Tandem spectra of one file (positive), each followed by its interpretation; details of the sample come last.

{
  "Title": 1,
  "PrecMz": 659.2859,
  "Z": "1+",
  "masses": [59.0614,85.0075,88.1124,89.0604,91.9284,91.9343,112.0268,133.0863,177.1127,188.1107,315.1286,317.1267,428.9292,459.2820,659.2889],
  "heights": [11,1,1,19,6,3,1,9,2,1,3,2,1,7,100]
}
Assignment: [M+Na]+ of C33H50O8P2; best candidate, uncertain: CC(C)(C)c1ccc(OP2(=O)OCC3(CO2)COP(=O)(Oc2ccc(C(C)(C)C)cc2C(C)(C)C)OC3)c(C(C)(C)C)c1. This ion alone may not settle the call. (p = 0.59). Retention time: 247 s.

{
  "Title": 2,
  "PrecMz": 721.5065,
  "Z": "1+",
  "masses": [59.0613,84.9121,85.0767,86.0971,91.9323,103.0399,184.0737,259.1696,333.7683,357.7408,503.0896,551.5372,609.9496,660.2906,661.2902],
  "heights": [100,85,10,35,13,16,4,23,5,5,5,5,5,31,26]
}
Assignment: Low-mass fragments fit 103.0399 C4H7O3+, 86.0971 C5H12N+, 85.0767 C4H9N2+, 59.0613 C2H7N2+. No confident formula. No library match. Retention time: 249 s.

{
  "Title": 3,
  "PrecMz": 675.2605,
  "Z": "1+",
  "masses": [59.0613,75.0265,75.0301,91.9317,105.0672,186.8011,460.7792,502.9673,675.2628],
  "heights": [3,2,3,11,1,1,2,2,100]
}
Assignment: Tentative composition C33H50KO8P2+. This ion alone may not settle the call. Retention time: 247 s.

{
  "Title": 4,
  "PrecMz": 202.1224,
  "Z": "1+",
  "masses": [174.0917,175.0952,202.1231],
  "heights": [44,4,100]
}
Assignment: [M+H]+ of C13H15NO; best candidate, uncertain: 6-ethoxy-2,4-dimethylquinoline, CCOc1ccc2nc(C)cc(C)c2c1. (p = 0.66). Retention time: 251 s.
Peak formulas, by exact mass: 174.0917 C11H12NO+ loss of C2H4; 202.1231 C13H16NO+ (precursor)
Chance of each structure for C13H15NO [M+H]+: 6-ethoxy-2,4-dimethylquinoline, CCOc1ccc2nc(C)cc(C)c2c1 0.66; other 0.34

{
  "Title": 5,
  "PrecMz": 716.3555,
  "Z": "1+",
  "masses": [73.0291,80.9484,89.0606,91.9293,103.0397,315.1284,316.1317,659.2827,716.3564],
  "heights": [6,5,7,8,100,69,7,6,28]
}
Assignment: Low-mass fragments fit 103.0397 C4H7O3+, 89.0606 C4H9O2+, 73.0291 C3H5O2+. No confident formula. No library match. Retention time: 250 s.

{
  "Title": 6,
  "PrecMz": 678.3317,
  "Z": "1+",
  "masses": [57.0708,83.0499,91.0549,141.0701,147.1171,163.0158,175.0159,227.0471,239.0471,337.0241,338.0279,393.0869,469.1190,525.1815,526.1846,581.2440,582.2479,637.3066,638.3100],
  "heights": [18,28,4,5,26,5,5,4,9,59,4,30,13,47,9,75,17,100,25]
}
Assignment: Tentative composition C35H54NO8P2+. This ion alone may not settle the call. (p = 0.73). Retention time: 250 s.
Peak formulas, by exact mass: 57.0708 C4H9+; 83.0499 C5H7O+; 91.0549 C7H7+; 141.0701 C11H9+; 147.1171 C11H15+; 163.0158 C5H8O4P+; 175.0159 C6H8O4P+; 227.0471 C10H12O4P+; 393.0869 C15H23O8P2+; 469.1190 C21H27O8P2+; 525.1815 C25H35O8P2+; 581.2440 C29H43O8P2+ loss of C6H11N; 637.3066 C33H51O8P2+ loss of C2H3N

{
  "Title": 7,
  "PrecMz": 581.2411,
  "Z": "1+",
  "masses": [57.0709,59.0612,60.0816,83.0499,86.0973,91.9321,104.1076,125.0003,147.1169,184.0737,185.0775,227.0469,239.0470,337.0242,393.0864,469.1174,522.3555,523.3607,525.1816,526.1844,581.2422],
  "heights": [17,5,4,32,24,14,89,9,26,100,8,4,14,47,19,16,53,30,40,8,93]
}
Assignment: Losses from the precursor: C4H8 to 525.1816. Low-mass fragments fit 104.1076 C5H14NO+, 86.0973 C5H12N+, 57.0709 C4H9+. No confident formula. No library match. Retention time: 250 s.

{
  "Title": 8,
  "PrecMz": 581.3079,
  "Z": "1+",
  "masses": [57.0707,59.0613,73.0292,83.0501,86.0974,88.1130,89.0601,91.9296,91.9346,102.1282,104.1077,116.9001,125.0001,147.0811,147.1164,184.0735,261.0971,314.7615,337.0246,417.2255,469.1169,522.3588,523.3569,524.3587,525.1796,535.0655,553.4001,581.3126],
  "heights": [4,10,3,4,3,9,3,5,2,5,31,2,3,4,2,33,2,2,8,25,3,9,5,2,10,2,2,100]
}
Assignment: Low-mass fragments fit 104.1077 C5H14NO+, 102.1282 C6H16N+, 89.0601 C4H9O2+, 88.1130 C5H14N+, 86.0974 C5H12N+, 73.0292 C3H5O2+, 59.0613 C2H7N2+, 57.0707 C4H9+. No confident formula. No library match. Retention time: 254 s.

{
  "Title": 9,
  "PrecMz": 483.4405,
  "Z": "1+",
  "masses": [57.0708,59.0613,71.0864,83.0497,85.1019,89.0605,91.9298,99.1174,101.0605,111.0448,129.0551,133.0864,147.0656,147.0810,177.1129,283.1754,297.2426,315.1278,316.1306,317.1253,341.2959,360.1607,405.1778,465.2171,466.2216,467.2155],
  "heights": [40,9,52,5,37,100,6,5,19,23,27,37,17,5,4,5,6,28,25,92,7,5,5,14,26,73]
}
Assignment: Tentative composition C30H59O4+. (p = 0.57). Retention time: 253 s.
Peak formulas, by exact mass: 57.0708 C4H9+; 71.0864 C5H11+; 83.0497 C5H7O+; 85.1019 C6H13+; 99.1174 C7H15+; 101.0605 C5H9O2+; 111.0448 C6H7O2+; 129.0551 C6H9O3+; 147.0656 C6H11O4+; 147.0810 C10H11O+; 297.2426 C18H33O3+
Chance of each structure for C30H58O4 [M+H]+: didodecyl hexanedioate, CCCCCCCCCCCCOC(=O)CCCCC(=O)OCCCCCCCCCCCC 0.05; bis(10-methylundecyl) hexanedioate, CC(C)CCCCCCCCCOC(=O)CCCCC(=O)OCCCCCCCCCC(C)C 0.05; other 0.90

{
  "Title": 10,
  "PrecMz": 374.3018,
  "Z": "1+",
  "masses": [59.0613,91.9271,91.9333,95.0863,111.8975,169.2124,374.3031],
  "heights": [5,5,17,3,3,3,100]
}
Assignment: Low-mass fragments fit 95.0863 C7H11+, 59.0613 C2H7N2+. No confident formula. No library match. Retention time: 253 s.

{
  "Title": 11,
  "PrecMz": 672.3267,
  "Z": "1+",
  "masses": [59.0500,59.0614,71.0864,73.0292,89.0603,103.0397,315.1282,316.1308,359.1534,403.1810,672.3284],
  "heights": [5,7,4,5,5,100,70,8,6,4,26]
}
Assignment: Low-mass fragments fit 103.0397 C4H7O3+, 89.0603 C4H9O2+, 73.0292 C3H5O2+, 59.0614 C2H7N2+. No confident formula. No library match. Retention time: 254 s.

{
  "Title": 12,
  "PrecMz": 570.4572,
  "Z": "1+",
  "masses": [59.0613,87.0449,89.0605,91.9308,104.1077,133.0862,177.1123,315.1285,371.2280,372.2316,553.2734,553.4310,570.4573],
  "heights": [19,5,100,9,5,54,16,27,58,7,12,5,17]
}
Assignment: Tentative composition C29H64NO9+. (p = 0.61). Retention time: 254 s.
Peak formulas, by exact mass: 87.0449 C4H7O2+; 89.0605 C4H9O2+; 133.0862 C6H13O3+; 177.1123 C8H17O4+; 371.2280 C16H35O9+; 553.4310 C29H61O9+ loss of NH3; 570.4573 C29H64NO9+ (precursor)
Chance of each structure for C29H60O9 [M+NH4]+: CCCCCCCCCCCC(C)OCCOCCOCCOCCOCCOCCOCCOCCO 0.16; CCCCCCCCCCCCCOCCOCCOCCOCCOCCOCCOCCOCCO 0.16; other 0.68

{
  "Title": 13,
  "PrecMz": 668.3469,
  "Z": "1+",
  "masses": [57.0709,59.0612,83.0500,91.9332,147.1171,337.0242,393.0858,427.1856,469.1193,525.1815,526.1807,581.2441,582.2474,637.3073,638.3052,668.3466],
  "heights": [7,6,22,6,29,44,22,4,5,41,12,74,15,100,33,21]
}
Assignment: Tentative composition C34H56NO8P2+. This ion alone may not settle the call. (p = 0.57). Retention time: 250 s.
Peak formulas, by exact mass: 57.0709 C4H9+; 83.0500 C5H7O+; 147.1171 C11H15+; 393.0858 C15H23O8P2+; 427.1856 C21H33O5P2+; 469.1193 C21H27O8P2+; 525.1815 C25H35O8P2+; 526.1807 C24H34NO8P2+; 581.2441 C29H43O8P2+ loss of C5H13N; 637.3073 C33H51O8P2+ loss of CH5N; 638.3052 C32H50NO8P2+ loss of C2H6; 668.3466 C34H56NO8P2+ (precursor)

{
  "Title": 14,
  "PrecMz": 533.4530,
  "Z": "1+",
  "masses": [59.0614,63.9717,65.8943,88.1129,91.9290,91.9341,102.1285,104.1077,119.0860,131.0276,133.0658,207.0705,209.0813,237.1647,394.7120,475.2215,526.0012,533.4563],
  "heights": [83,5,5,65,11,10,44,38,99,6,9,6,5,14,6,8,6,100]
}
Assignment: Ion formula C32H62NaO4+; adduct and structure open. This ion alone may not settle the call. Much of the strong signal is not assigned to this ion. Retention time: 246 s.

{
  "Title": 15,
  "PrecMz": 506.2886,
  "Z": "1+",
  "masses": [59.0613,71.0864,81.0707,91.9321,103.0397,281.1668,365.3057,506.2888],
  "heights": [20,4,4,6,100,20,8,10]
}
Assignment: Ion C25H45ClNO7+, likely [M+NH4]+ of C25H41ClO7; structure open. Likely class: Benzene and substituted derivatives. (p = 0.89). Retention time: 253 s.
Peak formulas, by exact mass: 71.0864 C5H11+; 81.0707 C6H9+; 103.0397 C4H7O3+; 281.1668 C17H26ClO+; 365.3057 C23H41O3+; 506.2888 C25H45ClNO7+ (precursor)
Chance of each structure for C25H41ClO7 [M+NH4]+: CCCCCCCCCc1ccc(OCCOCCOCCOCCOCC(=O)O)c(Cl)c1 (in silico) 0.13; other 0.87

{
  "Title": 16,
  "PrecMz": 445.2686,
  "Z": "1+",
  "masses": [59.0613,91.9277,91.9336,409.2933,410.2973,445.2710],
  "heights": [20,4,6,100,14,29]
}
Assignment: Losses from the precursor: HCl to 409.2933. Low-mass fragments fit 59.0613 C2H7N2+. No confident formula. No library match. Retention time: 254 s.

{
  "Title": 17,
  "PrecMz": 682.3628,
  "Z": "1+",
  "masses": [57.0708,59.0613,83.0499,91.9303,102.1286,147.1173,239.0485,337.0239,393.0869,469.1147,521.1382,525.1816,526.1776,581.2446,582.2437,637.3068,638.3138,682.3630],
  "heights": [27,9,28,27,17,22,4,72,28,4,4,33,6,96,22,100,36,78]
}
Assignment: Losses from the precursor: C2H7N to 637.3068. Low-mass fragments fit 102.1286 C6H16N+, 59.0613 C2H7N2+, 57.0708 C4H9+. No confident formula. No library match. Retention time: 247 s.

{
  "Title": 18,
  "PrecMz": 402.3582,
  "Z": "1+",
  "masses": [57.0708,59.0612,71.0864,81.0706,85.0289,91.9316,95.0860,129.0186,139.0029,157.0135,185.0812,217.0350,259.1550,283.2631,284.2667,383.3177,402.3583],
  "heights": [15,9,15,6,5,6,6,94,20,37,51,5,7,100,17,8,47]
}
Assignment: Tentative composition C23H48NO4+. This scan alone may not settle the call. Retention time: 246 s.

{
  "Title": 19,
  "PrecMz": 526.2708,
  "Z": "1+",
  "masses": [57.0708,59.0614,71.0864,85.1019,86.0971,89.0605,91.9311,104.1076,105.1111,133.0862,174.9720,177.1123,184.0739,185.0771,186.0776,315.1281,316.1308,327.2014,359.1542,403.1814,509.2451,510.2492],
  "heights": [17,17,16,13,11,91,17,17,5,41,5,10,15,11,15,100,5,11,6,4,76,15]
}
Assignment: Losses from the precursor: NH3 to 509.2451. Low-mass fragments fit 104.1076 C5H14NO+, 89.0605 C4H9O2+, 86.0971 C5H12N+, 85.1019 C6H13+, 71.0864 C5H11+, 59.0614 C2H7N2+, 57.0708 C4H9+. Candidate ion formulas, none certain: C24H40N5O6S+, score 0.18. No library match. Retention time: 250 s.

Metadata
Organism: Homo sapiens
Acquired on: Q-Exactive
Preparation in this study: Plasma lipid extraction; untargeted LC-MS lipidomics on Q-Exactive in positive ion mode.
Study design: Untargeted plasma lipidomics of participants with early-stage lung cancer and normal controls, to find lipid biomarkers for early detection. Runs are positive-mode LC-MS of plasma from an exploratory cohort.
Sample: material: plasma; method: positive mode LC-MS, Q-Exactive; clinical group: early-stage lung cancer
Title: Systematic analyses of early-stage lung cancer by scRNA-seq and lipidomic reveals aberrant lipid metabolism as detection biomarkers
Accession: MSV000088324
